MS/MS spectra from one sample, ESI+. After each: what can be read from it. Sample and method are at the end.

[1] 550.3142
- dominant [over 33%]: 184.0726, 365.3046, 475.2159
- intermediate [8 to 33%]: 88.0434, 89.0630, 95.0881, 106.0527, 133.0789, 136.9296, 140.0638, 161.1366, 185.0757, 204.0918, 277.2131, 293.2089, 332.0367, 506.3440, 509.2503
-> Best ion formula, uncertain: C26H49NO9P+. RT 7.0 min.

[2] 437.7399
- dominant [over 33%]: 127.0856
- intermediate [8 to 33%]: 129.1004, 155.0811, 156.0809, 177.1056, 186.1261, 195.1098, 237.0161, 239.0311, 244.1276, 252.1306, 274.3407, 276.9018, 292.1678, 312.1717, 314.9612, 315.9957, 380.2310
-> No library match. No confident formula. Small ions: 156.0809 C11H10N+. RT 2.4 min.

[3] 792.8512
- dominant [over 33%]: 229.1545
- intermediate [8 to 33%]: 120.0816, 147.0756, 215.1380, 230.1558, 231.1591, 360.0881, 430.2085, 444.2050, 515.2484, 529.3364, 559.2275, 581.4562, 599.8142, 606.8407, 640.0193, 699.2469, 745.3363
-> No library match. No confident formula. Small ions: 147.0756 C5H11N2O3+, 120.0816 C8H10N+. RT 4.0 min.

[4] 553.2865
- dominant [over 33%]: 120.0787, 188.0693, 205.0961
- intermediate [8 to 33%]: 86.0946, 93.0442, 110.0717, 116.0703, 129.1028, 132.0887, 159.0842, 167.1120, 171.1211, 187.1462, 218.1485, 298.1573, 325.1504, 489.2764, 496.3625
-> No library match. No confident formula. Small ions: 129.1028 C6H13N2O+, 116.0703 C5H10NO2+, 93.0442 C5H5N2+. RT 3.6 min.

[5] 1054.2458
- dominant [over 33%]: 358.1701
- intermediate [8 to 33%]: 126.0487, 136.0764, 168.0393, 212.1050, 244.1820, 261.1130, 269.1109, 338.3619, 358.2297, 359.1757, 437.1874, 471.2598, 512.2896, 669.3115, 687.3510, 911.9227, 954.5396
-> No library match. No confident formula. Small ions: 168.0393 C6H6N3O3+, 136.0764 C8H10NO+. RT 6.1 min.

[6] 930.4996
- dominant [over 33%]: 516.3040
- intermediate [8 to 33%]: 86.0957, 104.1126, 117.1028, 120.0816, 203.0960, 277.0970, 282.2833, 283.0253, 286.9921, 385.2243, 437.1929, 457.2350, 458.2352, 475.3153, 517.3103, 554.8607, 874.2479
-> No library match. No confident formula. Small ions: 120.0816 C8H10N+, 117.1028 C5H13N2O+, 86.0957 C5H12N+. Often a marker: 120.0816 (phenylalanine immonium); isomers are possible. RT 6.3 min.

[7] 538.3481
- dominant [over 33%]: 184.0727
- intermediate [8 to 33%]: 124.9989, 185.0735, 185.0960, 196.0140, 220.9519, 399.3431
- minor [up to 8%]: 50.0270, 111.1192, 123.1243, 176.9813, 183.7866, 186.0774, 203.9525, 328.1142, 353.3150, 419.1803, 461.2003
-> C26H53NO8P+; most likely C26H52NO8P as [M+H]+. No structure assigned. RT 7.1 min.
Peaks:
- m/z 124.9989 C2H6O4P+
- m/z 185.0960 C13H13O+
- m/z 328.1142 C11H23NO8P+

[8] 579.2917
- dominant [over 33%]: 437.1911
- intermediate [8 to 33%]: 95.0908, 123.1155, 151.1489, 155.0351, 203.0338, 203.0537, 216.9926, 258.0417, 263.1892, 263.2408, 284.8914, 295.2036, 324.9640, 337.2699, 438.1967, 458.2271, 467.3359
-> Best ion formula, uncertain: C27H48O11P+. This ion alone may not settle the call. RT 6.3 min.

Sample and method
Source: Homo sapiens
Acquired on: maXis
Run details: material: sputum; method: C18 reversed-phase, positive ESI, maXis qTOF
Data set: Cross Sectional CF Sputum Samples
Accession: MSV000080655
